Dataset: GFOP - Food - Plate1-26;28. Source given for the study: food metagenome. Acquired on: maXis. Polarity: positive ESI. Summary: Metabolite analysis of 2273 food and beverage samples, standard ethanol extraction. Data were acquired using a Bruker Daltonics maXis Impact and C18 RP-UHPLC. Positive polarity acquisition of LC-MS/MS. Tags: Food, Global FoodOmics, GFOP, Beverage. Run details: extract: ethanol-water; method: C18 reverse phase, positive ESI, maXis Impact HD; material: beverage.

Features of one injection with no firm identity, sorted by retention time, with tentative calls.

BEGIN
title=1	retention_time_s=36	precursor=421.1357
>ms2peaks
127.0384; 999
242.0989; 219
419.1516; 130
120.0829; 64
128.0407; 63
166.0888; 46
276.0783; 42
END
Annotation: Tentatively Cc1occc(=O)c1OC1OC(COC2OCC(O)(CO)C2O)C(O)C(O)C1O or a related isomer (C17H24O12, [M+H]+).
Peak assignments: 127.0384: C6H7O3+
Ranked candidates for C17H24O12 [M+H]+: Cc1occc(=O)c1OC1OC(COC2OCC(O)(CO)C2O)C(O)C(O)C1O: 12%; something else: 88%

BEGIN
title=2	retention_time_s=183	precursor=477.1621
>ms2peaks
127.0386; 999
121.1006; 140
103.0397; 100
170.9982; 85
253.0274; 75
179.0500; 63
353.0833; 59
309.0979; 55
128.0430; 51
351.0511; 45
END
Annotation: Fragments with one fitting formula: 121.1006 C9H13+, 103.0397 C4H7O3+. Formula: undetermined. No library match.

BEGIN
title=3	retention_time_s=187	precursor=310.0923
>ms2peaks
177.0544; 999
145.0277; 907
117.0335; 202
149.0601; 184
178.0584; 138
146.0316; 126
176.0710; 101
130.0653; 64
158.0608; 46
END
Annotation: [M+H]+ of C14H15NO7; best candidate, uncertain: Feruloylaspartic acid, COc1cc(C=CC(=O)NC(CC(=O)O)C(=O)O)ccc1O.
Peak assignments: 117.0335: C8H5O+; 130.0653: C9H8N+; 145.0277: C9H5O2+; 149.0601: C9H9O2+; 158.0608: C10H8NO+; 176.0710: C10H10NO2+; 177.0544: C10H9O3+
Ranked candidates for C14H15NO7 [M+H]+: Feruloylaspartic acid, COc1cc(C=CC(=O)NC(CC(=O)O)C(=O)O)ccc1O: 67%; COc1cc(C=CC(=O)OCC=CCO[N+](=O)[O-])ccc1O: 7%; something else: 26%
